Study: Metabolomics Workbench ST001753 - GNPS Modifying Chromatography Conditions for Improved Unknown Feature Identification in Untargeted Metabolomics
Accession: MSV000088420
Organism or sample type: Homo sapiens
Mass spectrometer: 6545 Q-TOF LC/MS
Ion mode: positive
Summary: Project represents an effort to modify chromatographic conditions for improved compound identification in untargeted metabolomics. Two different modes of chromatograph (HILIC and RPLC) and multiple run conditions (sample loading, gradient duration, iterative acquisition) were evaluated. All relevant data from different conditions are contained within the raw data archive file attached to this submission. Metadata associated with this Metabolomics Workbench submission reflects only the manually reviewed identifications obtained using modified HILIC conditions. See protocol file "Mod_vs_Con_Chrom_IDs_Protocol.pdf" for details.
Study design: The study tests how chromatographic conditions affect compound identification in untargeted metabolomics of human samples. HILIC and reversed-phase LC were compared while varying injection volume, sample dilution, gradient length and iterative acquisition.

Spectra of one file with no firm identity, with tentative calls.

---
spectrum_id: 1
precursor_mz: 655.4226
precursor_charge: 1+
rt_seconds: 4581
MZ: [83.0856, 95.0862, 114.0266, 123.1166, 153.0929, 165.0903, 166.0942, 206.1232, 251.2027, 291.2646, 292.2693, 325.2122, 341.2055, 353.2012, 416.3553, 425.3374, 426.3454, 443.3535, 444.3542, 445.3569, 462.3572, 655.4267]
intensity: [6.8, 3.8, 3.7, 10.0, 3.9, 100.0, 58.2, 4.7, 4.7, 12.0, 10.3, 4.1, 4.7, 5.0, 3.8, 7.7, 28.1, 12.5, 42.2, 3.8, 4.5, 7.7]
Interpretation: By mass alone: 123.1166 C9H15+, 83.0856 C6H11+.

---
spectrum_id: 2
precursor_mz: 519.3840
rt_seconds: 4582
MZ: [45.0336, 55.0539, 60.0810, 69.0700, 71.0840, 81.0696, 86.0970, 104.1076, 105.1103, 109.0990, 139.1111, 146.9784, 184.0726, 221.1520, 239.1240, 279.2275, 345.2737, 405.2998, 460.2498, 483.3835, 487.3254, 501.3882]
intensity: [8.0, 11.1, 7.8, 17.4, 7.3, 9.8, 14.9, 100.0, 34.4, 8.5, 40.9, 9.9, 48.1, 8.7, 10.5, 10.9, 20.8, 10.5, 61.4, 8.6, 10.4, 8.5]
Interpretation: By mass alone: 104.1076 C5H14NO+, 86.0970 C5H12N+, 81.0696 C6H9+, 69.0700 C5H9+, 60.0810 C3H10N+, 55.0539 C4H7+, 45.0336 C2H5O+. Commonly read as 104.1076 (choline), though other structures fit.

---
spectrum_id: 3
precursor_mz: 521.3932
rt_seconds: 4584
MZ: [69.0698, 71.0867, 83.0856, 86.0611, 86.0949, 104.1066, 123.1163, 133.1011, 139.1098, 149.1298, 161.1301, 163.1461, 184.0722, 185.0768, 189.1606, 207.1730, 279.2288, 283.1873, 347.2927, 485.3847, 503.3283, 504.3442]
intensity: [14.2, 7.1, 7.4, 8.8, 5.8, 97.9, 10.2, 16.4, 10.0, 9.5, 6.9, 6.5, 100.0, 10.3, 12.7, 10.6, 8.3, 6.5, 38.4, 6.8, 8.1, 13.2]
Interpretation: By mass alone: 133.1011 C10H13+, 123.1163 C9H15+, 104.1066 C5H14NO+, 86.0611 C4H8NO+, 83.0856 C6H11+, 69.0698 C5H9+. Commonly read as 104.1066 (choline), though other structures fit.

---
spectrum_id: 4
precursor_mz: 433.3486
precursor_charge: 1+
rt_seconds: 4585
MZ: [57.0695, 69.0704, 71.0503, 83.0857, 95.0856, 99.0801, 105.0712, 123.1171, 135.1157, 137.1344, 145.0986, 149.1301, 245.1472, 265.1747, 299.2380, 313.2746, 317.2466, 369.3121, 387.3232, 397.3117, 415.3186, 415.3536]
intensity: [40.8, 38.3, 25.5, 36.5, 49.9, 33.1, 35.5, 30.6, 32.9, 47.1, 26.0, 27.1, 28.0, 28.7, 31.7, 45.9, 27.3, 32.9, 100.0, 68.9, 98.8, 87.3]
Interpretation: By mass alone: 123.1171 C9H15+, 95.0856 C7H11+, 83.0857 C6H11+, 69.0704 C5H9+, 57.0695 C4H9+.

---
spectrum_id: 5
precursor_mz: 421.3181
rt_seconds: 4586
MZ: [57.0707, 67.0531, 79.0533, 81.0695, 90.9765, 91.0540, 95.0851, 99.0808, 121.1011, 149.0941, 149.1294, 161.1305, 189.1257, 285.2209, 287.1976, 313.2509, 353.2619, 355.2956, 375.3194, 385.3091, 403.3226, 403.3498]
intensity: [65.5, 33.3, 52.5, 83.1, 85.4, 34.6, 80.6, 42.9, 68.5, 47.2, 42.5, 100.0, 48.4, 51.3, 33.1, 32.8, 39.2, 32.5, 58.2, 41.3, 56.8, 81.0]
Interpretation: By mass alone: 121.1011 C9H13+, 95.0851 C7H11+, 91.0540 C7H7+, 81.0695 C6H9+, 57.0707 C4H9+. Commonly read as 91.0540 (benzyl or tropylium), though other structures fit.

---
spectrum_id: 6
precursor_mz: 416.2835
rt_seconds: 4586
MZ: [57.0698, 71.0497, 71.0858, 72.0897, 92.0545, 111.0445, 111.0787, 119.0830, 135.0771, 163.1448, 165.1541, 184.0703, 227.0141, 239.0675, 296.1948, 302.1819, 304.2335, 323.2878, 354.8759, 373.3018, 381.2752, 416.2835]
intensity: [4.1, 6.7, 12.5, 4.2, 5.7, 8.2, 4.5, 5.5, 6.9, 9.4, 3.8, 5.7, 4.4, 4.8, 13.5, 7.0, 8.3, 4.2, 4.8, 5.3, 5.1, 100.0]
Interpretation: By mass alone: 111.0445 C6H7O2+, 71.0858 C5H11+, 71.0497 C4H7O+, 57.0698 C4H9+.

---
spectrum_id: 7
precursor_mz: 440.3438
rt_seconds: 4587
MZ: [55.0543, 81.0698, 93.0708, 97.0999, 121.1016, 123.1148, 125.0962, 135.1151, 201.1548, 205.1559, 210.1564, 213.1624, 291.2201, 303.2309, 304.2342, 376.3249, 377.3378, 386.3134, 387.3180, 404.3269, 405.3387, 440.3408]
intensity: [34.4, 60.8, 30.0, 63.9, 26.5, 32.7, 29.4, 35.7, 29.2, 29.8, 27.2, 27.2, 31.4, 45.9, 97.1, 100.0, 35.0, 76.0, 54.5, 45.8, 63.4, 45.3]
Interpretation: Precursor loses 3 H2O to 386.3134, CH2O2 + H2O to 376.3249. By mass alone: 121.1016 C9H13+, 97.0999 C7H13+, 93.0708 C7H9+, 81.0698 C6H9+, 55.0543 C4H7+.

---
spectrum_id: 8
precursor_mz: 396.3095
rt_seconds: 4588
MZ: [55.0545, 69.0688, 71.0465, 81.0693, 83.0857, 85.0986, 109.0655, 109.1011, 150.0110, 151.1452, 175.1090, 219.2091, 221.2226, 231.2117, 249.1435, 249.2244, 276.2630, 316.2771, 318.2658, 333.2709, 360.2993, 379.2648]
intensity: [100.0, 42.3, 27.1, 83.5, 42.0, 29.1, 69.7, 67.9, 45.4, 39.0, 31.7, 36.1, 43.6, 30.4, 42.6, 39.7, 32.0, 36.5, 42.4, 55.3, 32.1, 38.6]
ann: ["C4H7+", "C5H9+", null, "C6H9+", "C6H11+", null, "C7H9O+", "C8H13+", null, null, null, "C16H27+ loss of C7H15NO4", null, "C17H27+ loss of C6H15NO4", null, null, null, "C22H36O+•", "C17H36NO4+ loss of C6H6", null, null, null]
Interpretation: Ion formula probably C23H42NO4+.

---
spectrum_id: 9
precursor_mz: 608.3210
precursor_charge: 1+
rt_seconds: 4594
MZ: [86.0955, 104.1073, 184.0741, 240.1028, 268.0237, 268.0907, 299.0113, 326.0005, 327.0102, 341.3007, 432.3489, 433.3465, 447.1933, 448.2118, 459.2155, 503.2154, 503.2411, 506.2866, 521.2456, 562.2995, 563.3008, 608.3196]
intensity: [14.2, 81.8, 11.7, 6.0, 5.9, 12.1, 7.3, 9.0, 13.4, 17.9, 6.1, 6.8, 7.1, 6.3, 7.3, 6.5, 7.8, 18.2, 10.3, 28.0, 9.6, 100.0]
ann: ["C5H12N+", "C5H14NO+", null, "C15H14NO2+", null, null, "C15H8O5P+", null, "C9H12O11P+", null, "C27H46NO3+ loss of CH5O8P", null, null, "C20H35NO8P+ loss of C8H16O3", "C22H36O8P+ loss of C6H15NO3", null, "C24H40O9P+ loss of C4H11NO2", "C24H45NO8P+ loss of C4H6O3", null, null, null, "precursor"]
Interpretation: Ion formula probably C28H51NO11P+.
Chance of each structure for C28H50NO11P [M+H]+: 2-(prostaglandin G2)-glycero-3-phosphocholine, CCCCCC(C=CC1C2CC(OO2)C1CC=CCCCC(=O)OC(CO)COP(=O)([O-])OCC[N+](C)(C)C)OO, p=0.29 | other, p=0.71

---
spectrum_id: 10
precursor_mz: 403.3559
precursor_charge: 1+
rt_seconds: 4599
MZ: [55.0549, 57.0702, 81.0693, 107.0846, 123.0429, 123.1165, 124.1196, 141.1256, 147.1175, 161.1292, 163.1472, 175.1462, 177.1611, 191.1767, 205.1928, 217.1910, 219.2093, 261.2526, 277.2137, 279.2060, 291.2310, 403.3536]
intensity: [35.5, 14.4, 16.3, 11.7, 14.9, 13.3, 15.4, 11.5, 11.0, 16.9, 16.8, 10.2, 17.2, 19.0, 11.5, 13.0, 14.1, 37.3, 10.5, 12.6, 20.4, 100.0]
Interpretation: By mass alone: 147.1175 C11H15+, 123.1165 C9H15+, 81.0693 C6H9+, 57.0702 C4H9+, 55.0549 C4H7+.

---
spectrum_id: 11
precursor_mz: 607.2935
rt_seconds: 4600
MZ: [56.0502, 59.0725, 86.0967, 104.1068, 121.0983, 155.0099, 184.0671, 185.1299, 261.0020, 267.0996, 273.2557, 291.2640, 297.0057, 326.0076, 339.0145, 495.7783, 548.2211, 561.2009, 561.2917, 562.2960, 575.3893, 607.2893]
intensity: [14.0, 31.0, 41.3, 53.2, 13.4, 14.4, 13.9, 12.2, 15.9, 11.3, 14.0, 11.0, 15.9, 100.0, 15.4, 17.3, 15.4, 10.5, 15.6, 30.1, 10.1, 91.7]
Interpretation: Precursor loses C3H9N to 548.2211. By mass alone: 104.1068 C5H14NO+, 86.0967 C5H12N+, 56.0502 C3H6N+. Commonly read as 104.1068 (choline), 86.0967 (leucine or isoleucine immonium), though other structures fit.

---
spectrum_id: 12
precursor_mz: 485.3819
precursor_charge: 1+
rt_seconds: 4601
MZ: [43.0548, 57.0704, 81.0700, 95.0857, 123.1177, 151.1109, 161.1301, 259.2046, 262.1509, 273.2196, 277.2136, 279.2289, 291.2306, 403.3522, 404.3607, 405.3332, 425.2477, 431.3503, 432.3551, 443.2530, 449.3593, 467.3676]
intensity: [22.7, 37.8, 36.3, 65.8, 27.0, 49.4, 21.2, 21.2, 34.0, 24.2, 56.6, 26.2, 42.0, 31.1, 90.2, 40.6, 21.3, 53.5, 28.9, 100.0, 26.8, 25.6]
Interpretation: Precursor loses 2 H2O to 449.3593, 3 H2O to 431.3503. By mass alone: 123.1177 C9H15+, 95.0857 C7H11+, 81.0700 C6H9+, 57.0704 C4H9+, 43.0548 C3H7+.

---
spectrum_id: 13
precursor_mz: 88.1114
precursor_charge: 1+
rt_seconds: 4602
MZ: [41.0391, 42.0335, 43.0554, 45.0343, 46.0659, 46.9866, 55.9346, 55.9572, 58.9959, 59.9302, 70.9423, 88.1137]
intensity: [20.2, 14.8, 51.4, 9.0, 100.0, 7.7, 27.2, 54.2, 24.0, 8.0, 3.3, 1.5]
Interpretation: Ion formula probably C5H14N+. The call may need more than this one scan.

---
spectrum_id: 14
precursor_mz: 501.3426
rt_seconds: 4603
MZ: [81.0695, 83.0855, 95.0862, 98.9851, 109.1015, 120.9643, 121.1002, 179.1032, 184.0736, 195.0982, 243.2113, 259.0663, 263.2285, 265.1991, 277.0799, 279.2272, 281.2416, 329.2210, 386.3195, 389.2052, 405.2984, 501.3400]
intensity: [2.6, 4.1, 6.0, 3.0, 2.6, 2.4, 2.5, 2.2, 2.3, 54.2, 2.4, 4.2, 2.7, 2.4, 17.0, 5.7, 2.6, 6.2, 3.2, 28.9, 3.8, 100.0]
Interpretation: By mass alone: 95.0862 C7H11+, 83.0855 C6H11+.

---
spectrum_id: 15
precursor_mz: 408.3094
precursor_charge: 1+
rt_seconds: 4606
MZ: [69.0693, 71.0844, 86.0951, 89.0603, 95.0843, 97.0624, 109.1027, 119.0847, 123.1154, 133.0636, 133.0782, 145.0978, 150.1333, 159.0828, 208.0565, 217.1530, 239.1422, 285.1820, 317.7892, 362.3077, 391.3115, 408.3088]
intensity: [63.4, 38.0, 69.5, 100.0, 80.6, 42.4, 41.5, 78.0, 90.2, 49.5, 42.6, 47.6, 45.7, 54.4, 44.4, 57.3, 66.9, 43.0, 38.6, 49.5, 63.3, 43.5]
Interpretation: Ion formula probably C24H42NO4+.

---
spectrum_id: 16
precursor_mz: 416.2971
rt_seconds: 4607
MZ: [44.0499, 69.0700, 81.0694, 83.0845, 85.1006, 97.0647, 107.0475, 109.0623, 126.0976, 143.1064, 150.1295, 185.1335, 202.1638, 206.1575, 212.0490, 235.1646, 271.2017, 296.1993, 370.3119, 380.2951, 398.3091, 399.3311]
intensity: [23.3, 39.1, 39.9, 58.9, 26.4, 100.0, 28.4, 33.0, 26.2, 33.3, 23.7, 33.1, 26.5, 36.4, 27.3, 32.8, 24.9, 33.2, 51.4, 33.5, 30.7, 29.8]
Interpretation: By mass alone: 85.1006 C6H13+, 83.0845 C6H11+, 81.0694 C6H9+, 69.0700 C5H9+, 44.0499 C2H6N+.

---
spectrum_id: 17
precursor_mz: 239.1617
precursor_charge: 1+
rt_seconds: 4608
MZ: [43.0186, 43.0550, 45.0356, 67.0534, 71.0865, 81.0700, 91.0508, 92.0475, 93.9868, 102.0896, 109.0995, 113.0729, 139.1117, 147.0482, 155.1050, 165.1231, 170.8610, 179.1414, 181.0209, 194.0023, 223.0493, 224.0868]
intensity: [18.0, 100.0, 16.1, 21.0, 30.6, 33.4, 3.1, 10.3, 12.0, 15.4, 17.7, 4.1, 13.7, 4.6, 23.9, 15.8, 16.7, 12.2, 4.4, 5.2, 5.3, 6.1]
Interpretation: Precursor loses C2H4O2 to 179.1414. By mass alone: 71.0865 C5H11+, 43.0550 C3H7+, 43.0186 C2H3O+.

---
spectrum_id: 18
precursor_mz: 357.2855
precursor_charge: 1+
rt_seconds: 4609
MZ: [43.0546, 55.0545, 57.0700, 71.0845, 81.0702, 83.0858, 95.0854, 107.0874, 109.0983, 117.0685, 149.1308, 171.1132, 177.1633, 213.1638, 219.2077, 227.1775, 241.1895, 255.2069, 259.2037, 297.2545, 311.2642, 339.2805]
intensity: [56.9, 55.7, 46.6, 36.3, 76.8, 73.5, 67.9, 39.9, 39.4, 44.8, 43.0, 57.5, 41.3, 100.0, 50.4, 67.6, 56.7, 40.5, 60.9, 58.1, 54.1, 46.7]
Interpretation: Ranked ion formulas (unconfirmed): C18H37N4O3+, score 0.15. By mass alone: 95.0854 C7H11+, 83.0858 C6H11+, 81.0702 C6H9+, 71.0845 C5H11+, 57.0700 C4H9+, 55.0545 C4H7+, 43.0546 C3H7+.

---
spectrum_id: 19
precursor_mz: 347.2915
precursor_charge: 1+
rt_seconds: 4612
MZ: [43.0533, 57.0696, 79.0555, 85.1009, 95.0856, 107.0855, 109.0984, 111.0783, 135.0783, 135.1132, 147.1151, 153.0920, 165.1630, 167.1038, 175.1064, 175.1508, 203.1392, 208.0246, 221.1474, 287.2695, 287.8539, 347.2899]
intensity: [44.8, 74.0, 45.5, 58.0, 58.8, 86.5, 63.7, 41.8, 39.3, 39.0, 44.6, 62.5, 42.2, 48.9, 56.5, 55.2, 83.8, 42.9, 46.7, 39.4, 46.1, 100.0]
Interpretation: Precursor loses C2H4O2 to 287.2695. By mass alone: 107.0855 C8H11+, 95.0856 C7H11+, 85.1009 C6H13+, 57.0696 C4H9+, 43.0533 C3H7+.

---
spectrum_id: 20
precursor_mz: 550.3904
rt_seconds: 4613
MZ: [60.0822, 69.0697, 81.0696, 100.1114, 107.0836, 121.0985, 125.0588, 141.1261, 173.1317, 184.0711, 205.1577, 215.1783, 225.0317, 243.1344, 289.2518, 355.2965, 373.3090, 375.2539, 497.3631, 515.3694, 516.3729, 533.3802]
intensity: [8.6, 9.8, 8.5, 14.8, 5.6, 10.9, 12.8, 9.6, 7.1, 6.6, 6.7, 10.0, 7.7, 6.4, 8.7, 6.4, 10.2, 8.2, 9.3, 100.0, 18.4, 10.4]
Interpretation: By mass alone: 100.1114 C6H14N+, 81.0696 C6H9+, 69.0697 C5H9+.

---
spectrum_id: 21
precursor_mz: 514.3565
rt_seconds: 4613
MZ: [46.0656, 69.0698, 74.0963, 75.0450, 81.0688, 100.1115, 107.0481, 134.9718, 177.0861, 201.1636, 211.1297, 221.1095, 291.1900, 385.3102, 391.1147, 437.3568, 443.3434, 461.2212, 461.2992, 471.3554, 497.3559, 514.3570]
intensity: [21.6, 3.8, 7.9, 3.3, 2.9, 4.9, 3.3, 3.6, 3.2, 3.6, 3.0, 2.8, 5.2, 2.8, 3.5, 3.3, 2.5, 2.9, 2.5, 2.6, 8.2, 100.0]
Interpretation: By mass alone: 100.1115 C6H14N+, 75.0450 C3H7O2+, 74.0963 C4H12N+, 69.0698 C5H9+, 46.0656 C2H8N+.

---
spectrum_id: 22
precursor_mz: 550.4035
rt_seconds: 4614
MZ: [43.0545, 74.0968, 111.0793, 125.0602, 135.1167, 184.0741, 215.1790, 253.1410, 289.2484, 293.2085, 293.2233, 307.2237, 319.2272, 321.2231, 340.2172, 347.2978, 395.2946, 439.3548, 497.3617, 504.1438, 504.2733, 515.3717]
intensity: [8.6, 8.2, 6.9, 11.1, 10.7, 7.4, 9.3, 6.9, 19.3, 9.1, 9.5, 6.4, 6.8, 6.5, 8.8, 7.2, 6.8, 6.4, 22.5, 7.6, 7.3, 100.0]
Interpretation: By mass alone: 135.1167 C10H15+, 125.0602 C7H9O2+, 74.0968 C4H12N+, 43.0545 C3H7+.
